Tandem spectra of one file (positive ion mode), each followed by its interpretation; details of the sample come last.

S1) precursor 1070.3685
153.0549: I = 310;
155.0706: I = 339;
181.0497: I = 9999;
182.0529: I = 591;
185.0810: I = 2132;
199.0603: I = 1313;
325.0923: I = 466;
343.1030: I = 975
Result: Likely formula C48H60O26 ([M+NH4]+, ion C48H64NO26+). RT 141 s.

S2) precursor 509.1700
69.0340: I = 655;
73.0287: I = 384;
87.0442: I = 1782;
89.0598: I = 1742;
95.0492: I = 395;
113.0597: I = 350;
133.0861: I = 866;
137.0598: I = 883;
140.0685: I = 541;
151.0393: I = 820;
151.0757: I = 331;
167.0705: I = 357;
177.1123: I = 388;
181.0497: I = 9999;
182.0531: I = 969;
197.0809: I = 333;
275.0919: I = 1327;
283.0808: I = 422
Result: Fragments with one fitting formula: 89.0598 C4H9O2+, 87.0442 C4H7O2+, 69.0340 C4H5O+. Commonly read as 89.0598 (polyethylene glycol unit), though other structures fit. No formula scored well. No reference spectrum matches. RT 141 s.

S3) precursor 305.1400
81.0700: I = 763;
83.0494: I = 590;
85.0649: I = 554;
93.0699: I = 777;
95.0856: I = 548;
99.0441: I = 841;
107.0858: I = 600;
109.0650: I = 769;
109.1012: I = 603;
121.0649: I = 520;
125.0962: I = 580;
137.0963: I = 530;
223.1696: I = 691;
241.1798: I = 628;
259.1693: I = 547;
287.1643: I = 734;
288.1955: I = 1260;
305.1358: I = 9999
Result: Fragments with one fitting formula: 109.1012 C8H13+, 107.0858 C8H11+, 95.0856 C7H11+, 93.0699 C7H9+, 81.0700 C6H9+. No formula scored well. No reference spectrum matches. RT 147 s.

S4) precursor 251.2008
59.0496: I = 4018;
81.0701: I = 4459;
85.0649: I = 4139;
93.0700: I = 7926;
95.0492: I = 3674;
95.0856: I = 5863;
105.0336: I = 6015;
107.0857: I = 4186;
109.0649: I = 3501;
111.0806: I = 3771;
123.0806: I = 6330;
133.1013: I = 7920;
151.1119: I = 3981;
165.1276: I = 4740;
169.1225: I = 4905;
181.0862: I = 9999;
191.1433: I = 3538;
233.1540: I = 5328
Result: Composition C16H27O2+; not identified further. RT 174 s.

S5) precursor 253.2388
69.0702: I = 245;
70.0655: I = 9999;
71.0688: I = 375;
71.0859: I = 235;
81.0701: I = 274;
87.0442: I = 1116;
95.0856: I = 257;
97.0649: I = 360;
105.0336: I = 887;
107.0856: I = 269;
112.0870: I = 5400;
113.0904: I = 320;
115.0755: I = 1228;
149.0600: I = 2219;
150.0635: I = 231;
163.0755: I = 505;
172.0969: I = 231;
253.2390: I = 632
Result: Fragments with one fitting formula: 70.0655 C4H8N+. Commonly read as 70.0655 (proline immonium), though other structures fit. Tentative formulas, best first: C14H29N4+ (51% of fragment height). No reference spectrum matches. RT 183 s.

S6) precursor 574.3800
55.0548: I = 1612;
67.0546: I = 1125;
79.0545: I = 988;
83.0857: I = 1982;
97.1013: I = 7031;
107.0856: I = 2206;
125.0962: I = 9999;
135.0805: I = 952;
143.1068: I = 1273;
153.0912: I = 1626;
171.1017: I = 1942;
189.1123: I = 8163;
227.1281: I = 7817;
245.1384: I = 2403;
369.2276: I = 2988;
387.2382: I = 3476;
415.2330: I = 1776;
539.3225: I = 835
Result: Fragments with one fitting formula: 107.0856 C8H11+, 97.1013 C7H13+, 83.0857 C6H11+, 67.0546 C5H7+, 55.0548 C4H7+. No formula scored well. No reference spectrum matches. RT 212 s.

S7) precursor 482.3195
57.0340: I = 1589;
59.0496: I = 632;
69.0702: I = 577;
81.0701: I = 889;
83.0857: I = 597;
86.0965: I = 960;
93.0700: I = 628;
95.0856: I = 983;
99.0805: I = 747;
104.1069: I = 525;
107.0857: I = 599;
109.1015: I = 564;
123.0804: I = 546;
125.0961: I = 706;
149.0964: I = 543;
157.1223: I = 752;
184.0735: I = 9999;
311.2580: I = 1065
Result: Fragments with one fitting formula: 95.0856 C7H11+, 86.0965 C5H12N+, 81.0701 C6H9+, 59.0496 C3H7O+, 57.0340 C3H5O+. No formula scored well. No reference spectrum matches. RT 227 s.

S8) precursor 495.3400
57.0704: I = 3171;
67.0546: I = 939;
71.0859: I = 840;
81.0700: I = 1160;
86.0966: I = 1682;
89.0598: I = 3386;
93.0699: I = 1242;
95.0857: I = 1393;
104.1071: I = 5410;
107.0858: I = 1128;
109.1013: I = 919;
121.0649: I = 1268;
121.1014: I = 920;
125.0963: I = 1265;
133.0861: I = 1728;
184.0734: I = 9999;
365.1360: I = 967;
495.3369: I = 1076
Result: Fragments with one fitting formula: 104.1071 C5H14NO+, 95.0857 C7H11+, 89.0598 C4H9O2+, 86.0966 C5H12N+, 57.0704 C4H9+. Commonly read as 104.1071 (choline), 89.0598 (polyethylene glycol unit), though other structures fit. No formula scored well. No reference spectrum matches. RT 248 s.

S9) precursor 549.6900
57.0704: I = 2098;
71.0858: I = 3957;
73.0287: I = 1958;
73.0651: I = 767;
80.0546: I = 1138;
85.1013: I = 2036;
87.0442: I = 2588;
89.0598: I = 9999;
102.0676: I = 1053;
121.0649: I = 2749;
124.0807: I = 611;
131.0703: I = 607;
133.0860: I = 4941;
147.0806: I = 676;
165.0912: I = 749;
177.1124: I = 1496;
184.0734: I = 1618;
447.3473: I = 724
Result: Fragments with one fitting formula: 89.0598 C4H9O2+, 87.0442 C4H7O2+, 85.1013 C6H13+, 71.0858 C5H11+, 57.0704 C4H9+. Commonly read as 89.0598 (polyethylene glycol unit), though other structures fit. No formula scored well. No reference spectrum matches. RT 257 s.

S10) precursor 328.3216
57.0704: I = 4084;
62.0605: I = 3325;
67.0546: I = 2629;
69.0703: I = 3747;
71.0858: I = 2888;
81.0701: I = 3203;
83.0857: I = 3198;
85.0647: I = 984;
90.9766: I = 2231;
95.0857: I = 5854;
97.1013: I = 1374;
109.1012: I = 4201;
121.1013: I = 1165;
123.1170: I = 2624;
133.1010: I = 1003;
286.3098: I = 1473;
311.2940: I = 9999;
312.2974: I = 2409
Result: Losses from the precursor: NH3 to 311.2940, C2H2O to 286.3098. [M+H]+ of C20H41NO2; probably NAE 18:0, CCCCCCCCCCCCCCCCCC(=O)NCCO or a near isomer. RT 308 s.
Structure candidates for C20H41NO2 [M+H]+, most likely first: NAE 18:0, CCCCCCCCCCCCCCCCCC(=O)NCCO (0.46) | not listed (0.54)

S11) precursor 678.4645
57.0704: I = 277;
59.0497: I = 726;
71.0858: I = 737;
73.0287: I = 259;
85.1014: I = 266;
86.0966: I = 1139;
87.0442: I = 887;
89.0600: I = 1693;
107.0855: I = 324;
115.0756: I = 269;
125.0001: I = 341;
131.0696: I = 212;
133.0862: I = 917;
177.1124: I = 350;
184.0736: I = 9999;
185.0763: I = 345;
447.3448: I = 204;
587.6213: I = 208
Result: Fragments with one fitting formula: 89.0600 C4H9O2+, 87.0442 C4H7O2+, 86.0966 C5H12N+, 71.0858 C5H11+, 59.0497 C3H7O+. Commonly read as 89.0600 (polyethylene glycol unit), though other structures fit. No formula scored well. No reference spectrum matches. RT 308 s.

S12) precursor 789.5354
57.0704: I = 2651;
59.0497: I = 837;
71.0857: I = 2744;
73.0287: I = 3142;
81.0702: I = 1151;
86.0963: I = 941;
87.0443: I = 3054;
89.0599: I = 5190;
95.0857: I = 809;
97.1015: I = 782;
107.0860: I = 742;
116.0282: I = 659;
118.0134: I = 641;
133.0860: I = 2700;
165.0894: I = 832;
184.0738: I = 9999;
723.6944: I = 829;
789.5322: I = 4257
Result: Fragments with one fitting formula: 89.0599 C4H9O2+, 87.0443 C4H7O2+, 73.0287 C3H5O2+, 71.0857 C5H11+, 57.0704 C4H9+. Commonly read as 89.0599 (polyethylene glycol unit), though other structures fit. No formula scored well. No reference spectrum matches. RT 312 s.

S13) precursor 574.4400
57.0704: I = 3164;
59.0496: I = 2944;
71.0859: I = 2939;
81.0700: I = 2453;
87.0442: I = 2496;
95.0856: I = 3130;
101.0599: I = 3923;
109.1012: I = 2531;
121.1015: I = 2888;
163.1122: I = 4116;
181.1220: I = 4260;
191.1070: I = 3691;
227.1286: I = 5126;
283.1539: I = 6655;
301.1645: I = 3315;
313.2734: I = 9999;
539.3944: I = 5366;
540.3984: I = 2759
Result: Fragments with one fitting formula: 121.1015 C9H13+, 95.0856 C7H11+, 71.0859 C5H11+, 59.0496 C3H7O+, 57.0704 C4H9+. No formula scored well. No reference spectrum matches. RT 315 s.

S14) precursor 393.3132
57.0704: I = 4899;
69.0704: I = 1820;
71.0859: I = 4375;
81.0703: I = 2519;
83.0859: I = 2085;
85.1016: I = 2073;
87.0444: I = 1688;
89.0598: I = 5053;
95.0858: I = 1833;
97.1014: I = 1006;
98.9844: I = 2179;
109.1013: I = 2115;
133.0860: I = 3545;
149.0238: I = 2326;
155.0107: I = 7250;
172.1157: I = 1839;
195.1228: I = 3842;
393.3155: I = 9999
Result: Fragments with one fitting formula: 109.1013 C8H13+, 89.0598 C4H9O2+, 81.0703 C6H9+, 71.0859 C5H11+, 57.0704 C4H9+. Commonly read as 89.0598 (polyethylene glycol unit), though other structures fit. No formula scored well. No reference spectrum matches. RT 316 s.

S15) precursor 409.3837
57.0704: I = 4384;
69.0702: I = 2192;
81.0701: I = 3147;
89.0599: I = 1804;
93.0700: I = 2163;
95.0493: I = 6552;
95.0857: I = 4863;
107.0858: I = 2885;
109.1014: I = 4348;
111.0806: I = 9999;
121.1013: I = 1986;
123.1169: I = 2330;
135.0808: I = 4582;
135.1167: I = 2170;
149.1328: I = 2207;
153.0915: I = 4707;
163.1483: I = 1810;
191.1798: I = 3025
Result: Tentative composition C30H49+. RT 321 s.

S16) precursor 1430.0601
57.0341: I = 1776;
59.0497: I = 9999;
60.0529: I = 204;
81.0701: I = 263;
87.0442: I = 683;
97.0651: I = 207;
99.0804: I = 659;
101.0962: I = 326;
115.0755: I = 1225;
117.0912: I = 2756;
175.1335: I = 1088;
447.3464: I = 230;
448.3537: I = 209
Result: Fragments with one fitting formula: 87.0442 C4H7O2+, 59.0497 C3H7O+, 57.0341 C3H5O+. No formula scored well. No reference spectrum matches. RT 338 s.

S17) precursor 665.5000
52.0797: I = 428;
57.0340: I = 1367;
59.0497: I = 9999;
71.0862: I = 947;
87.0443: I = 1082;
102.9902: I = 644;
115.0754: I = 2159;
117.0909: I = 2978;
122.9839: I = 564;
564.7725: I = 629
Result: Fragments with one fitting formula: 87.0443 C4H7O2+, 71.0862 C5H11+, 59.0497 C3H7O+, 57.0340 C3H5O+. No formula scored well. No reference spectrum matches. RT 344 s.

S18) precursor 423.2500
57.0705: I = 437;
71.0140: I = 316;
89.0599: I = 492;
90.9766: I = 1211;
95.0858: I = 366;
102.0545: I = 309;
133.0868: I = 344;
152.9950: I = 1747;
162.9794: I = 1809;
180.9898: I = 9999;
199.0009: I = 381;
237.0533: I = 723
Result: Tentatively dibutyl 2-dibutoxyphosphorylbutanedioate, CCCCOC(=O)CC(C(=O)OCCCC)P(=O)(OCCCC)OCCCC (C20H39O7P, [M+H]+). RT 382 s.
Structure candidates for C20H39O7P [M+H]+, most likely first: dibutyl 2-dibutoxyphosphorylbutanedioate, CCCCOC(=O)CC(C(=O)OCCCC)P(=O)(OCCCC)OCCCC (0.61) | not listed (0.39)

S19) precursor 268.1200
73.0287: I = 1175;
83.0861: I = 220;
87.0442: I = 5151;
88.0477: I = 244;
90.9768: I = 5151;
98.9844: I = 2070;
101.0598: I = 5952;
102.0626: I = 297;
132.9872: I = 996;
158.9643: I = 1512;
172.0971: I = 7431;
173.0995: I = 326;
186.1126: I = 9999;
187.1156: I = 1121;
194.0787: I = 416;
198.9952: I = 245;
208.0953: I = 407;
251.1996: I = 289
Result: Fragments with one fitting formula: 87.0442 C4H7O2+, 73.0287 C3H5O2+. Tentative formulas, best first: C10H22NO5S+ (61% of fragment height). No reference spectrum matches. RT 389 s.

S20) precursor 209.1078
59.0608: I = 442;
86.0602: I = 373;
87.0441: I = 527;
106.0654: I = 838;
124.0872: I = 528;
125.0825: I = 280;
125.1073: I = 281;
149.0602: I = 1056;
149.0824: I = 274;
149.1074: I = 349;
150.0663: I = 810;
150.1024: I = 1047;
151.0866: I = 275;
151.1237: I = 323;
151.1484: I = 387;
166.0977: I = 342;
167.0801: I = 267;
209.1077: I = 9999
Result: Fragments with one fitting formula: 86.0602 C4H8NO+, 59.0608 C2H7N2+. No formula scored well. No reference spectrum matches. RT 462 s.

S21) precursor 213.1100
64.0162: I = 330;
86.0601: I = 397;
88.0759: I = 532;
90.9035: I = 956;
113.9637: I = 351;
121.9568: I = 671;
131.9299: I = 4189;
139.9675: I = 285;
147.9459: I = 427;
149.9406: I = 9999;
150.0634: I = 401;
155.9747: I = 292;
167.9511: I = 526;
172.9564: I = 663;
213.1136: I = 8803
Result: Reads as inorganic or metal-containing ion. RT 465 s.

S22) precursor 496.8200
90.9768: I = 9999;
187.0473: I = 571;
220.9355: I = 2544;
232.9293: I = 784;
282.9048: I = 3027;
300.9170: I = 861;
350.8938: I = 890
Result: Reads as inorganic or metal-containing ion. RT 470 s.

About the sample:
Sample origin: Homo sapiens
MS platform: Q Exactive
Method: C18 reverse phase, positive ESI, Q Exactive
Extract: ethanol-water (9:1)
Time: day 2
Material: oral cavity swab
Tags: SEED, untargeted metabolomics, fecal
